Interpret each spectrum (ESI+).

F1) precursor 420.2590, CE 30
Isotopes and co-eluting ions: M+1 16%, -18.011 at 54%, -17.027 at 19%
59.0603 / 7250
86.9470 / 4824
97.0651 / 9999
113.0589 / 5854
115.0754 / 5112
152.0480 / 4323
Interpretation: Best ion formula, uncertain: C20H38NO8+. A better scan would help confirm this. Retention 2.4 min.
Annotated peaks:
  97.0651: C6H9O+
  113.0589: C6H9O2+
  115.0754: C6H11O2+

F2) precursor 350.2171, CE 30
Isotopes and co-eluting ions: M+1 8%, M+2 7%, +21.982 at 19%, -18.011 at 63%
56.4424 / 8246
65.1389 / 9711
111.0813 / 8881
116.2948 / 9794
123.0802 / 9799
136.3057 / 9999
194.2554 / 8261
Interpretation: Best ion formula, uncertain: C16H32NO7+. A better scan would help confirm this. Some main peaks are unassigned, so the spectrum may be mixed. Retention 2.4 min.

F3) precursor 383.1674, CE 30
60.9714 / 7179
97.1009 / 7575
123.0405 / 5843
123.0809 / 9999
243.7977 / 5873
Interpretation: Ion C17H28NaO8+, likely [M+Na]+ of C17H28O8; structure open. This ion alone may not settle the call. The spectrum may be mixed. Retention 2.4 min.
Annotated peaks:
  97.1009: C7H13+
  123.0405: C5H8NaO2+
  123.0809: C8H11O+

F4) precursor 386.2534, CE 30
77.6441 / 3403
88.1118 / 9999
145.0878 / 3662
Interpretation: Tentatively the lipid CAR 13:2;O2 (C20H35NO6, [M+H]+). A better scan would help confirm this. The spectrum may be mixed. Retention 2.4 min.
Annotated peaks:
  88.1118: C5H14N+
  145.0878: C10H11N+•

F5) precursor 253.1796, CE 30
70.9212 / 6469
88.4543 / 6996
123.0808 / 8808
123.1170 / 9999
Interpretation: Ion formula C15H25O3+; adduct and structure open. The spectrum may be mixed. Retention 2.4 min.
Annotated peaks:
  123.0808: C8H11O+
  123.1170: C9H15+

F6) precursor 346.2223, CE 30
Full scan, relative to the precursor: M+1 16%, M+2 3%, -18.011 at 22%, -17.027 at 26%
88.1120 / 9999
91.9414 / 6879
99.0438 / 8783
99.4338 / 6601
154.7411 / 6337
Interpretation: Best ion formula, uncertain: C17H32NO6+. Some main peaks are unassigned, so the spectrum may be mixed. Retention 2.4 min.

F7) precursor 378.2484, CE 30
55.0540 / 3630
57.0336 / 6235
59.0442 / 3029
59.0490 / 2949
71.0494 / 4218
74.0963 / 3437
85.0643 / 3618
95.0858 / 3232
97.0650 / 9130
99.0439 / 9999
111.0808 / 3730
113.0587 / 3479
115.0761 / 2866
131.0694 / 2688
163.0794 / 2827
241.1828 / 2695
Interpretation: Best ion formula, uncertain: C18H36NO7+. The spectrum may be mixed. Retention 2.4 min.
Annotated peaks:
  55.0540: C4H7+
  57.0336: C3H5O+
  59.0490: C3H7O+
  71.0494: C4H7O+
  85.0643: C5H9O+
  95.0858: C7H11+
  97.0650: C6H9O+
  99.0439: C5H7O2+
  111.0808: C7H11O+
  113.0587: C6H9O2+
  115.0761: C6H11O2+
  131.0694: C6H11O3+
  241.1828: C17H23N+•

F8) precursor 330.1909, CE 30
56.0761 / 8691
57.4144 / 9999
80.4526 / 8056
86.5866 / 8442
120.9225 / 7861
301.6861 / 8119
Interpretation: Best ion formula, uncertain: C16H28NO6+. A better scan would help confirm this. Some main peaks are unassigned, so the spectrum may be mixed. The spectrum may be mixed. Retention 2.4 min.

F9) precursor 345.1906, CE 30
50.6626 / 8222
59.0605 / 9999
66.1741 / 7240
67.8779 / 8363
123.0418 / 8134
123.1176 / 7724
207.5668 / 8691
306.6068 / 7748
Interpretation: Best ion formula, uncertain: C17H29O7+. This ion alone may not settle the call. Some main peaks are unassigned, so the spectrum may be mixed. The spectrum may be mixed. Retention 2.4 min.

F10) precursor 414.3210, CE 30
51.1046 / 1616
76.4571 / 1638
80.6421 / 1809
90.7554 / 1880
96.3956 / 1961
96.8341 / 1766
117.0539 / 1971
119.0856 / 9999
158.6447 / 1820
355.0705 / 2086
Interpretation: Best ion formula, uncertain: C23H44NO5+. Some main peaks are unassigned, so the spectrum may be mixed. The spectrum may be mixed. Retention 2.4 min.

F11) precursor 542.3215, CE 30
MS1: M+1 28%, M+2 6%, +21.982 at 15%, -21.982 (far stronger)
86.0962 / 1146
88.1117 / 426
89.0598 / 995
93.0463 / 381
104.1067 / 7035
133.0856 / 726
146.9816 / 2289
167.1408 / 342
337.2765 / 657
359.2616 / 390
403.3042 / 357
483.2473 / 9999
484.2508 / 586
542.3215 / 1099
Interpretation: Ion C26H50NNaO7P+, likely [M+Na]+ of C26H50NO7P; structure open. Retention 2.5 min.
Annotated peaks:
  86.0962: C5H12N+
  88.1117: C5H14N+
  104.1067: C5H14NO+
  146.9816: C2H5NaO4P+
  483.2473: C23H41NaO7P+ loss of C3H9N
  542.3215: precursor

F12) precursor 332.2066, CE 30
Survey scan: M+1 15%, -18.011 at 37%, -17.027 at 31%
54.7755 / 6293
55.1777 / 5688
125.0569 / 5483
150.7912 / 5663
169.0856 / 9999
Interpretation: Best ion formula, uncertain: C16H30NO6+. A better scan would help confirm this. Some main peaks are unassigned, so the spectrum may be mixed. Retention 2.5 min.

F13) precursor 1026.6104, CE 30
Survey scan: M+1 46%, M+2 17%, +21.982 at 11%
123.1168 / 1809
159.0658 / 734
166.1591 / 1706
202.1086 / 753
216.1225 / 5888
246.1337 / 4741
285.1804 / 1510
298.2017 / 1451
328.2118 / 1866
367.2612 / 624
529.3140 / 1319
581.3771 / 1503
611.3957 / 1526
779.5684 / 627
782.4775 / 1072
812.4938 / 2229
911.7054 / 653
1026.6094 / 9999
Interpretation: By mass alone: 166.1591 C11H20N+, 159.0658 C8H7N4+, 123.1168 C9H15+. No formula scored well. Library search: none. Retention 2.5 min.

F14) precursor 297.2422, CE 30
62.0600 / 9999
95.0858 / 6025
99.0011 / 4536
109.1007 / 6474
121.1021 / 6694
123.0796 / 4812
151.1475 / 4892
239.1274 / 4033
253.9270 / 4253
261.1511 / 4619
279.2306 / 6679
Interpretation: Best ion formula, uncertain: C18H33O3+. The spectrum may be mixed. Retention 2.5 min.

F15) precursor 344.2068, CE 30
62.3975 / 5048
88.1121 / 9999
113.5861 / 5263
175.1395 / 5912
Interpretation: Best ion formula, uncertain: C17H30NO6+. This ion alone may not settle the call. Some main peaks are unassigned, so the spectrum may be mixed. The spectrum may be mixed. Retention 2.5 min.

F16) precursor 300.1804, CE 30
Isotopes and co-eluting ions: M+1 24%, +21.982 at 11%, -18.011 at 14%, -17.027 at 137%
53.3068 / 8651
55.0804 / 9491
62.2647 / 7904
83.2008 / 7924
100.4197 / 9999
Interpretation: Best ion formula, uncertain: C15H26NO5+. A better scan would help confirm this. Some main peaks are unassigned, so the spectrum may be mixed. Retention 2.5 min.

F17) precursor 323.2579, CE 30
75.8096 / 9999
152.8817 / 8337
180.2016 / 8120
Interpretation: Best ion formula, uncertain: C20H35O3+. A better scan would help confirm this. Some main peaks are unassigned, so the spectrum may be mixed. The spectrum may be mixed. Retention 2.5 min.

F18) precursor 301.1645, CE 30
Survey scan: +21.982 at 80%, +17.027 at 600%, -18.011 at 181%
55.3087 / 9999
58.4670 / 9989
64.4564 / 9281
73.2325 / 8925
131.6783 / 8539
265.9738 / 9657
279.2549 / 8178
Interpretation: Ion formula C15H25O6+; adduct and structure open. This ion alone may not settle the call. Some main peaks are unassigned, so the spectrum may be mixed. Retention 2.5 min.

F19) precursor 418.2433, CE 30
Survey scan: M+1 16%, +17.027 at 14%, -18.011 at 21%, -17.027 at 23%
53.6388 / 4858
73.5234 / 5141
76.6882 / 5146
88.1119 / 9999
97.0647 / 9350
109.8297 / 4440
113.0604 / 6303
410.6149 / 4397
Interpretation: Best ion formula, uncertain: C20H36NO8+. A better scan would help confirm this. Retention 2.5 min.
Annotated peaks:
  88.1119: C5H14N+
  97.0647: C6H9O+
  113.0604: C6H9O2+

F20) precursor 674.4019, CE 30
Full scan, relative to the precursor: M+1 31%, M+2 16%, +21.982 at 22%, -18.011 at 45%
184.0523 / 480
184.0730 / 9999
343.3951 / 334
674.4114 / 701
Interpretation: Likely the lipid PS 28:3 (C34H60NO10P, [M+H]+). A better scan would help confirm this. Retention 2.5 min.
Annotated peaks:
  184.0730: C5H15NO4P+

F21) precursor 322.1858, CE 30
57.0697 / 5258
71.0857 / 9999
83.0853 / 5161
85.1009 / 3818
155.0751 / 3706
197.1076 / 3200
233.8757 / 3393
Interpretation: Best ion formula, uncertain: C14H28NO7+. This ion alone may not settle the call. The spectrum may be mixed. Retention 2.5 min.
Annotated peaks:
  57.0697: C4H9+
  71.0857: C5H11+
  83.0853: C6H11+
  85.1009: C6H13+

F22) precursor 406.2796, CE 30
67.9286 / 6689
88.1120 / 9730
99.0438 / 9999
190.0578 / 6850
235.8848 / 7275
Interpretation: Best ion formula, uncertain: C20H40NO7+. A better scan would help confirm this. Some main peaks are unassigned, so the spectrum may be mixed. The spectrum may be mixed. Retention 2.5 min.

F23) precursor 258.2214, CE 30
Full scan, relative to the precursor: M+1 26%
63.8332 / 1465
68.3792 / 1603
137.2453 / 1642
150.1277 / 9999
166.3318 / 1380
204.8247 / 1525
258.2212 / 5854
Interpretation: Best ion formula, uncertain: C18H28N+. A better scan would help confirm this. Retention 2.5 min.
Annotated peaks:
  150.1277: C10H16N+
  258.2212: precursor

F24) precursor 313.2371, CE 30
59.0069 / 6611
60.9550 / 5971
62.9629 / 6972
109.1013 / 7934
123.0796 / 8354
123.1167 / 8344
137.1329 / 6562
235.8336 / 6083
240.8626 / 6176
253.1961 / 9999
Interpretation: Best ion formula, uncertain: C18H33O4+. Some main peaks are unassigned, so the spectrum may be mixed. The spectrum may be mixed. Retention 2.5 min.

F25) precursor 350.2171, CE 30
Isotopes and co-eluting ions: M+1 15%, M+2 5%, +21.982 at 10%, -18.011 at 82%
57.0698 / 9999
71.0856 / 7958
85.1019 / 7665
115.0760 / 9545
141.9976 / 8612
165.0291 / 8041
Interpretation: Best ion formula, uncertain: C16H32NO7+. A better scan would help confirm this. Retention 2.5 min.
Annotated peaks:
  57.0698: C4H9+
  71.0856: C5H11+
  85.1019: C6H13+
  115.0760: C6H11O2+
  141.9976: CH4NO7+

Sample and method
Organism: Caenorhabditis elegans
MS platform: Thermo Orbitrap ID-X Tribrid
Method: positive mode lipidomics, C18
Material: whole worms (day 1 adults)
Time: day 1 adult
Medium: NGM plates with OP50, 51 mM NaCl
Genotype: wild type
This injection: sample source: C.Elegans tissue
Title: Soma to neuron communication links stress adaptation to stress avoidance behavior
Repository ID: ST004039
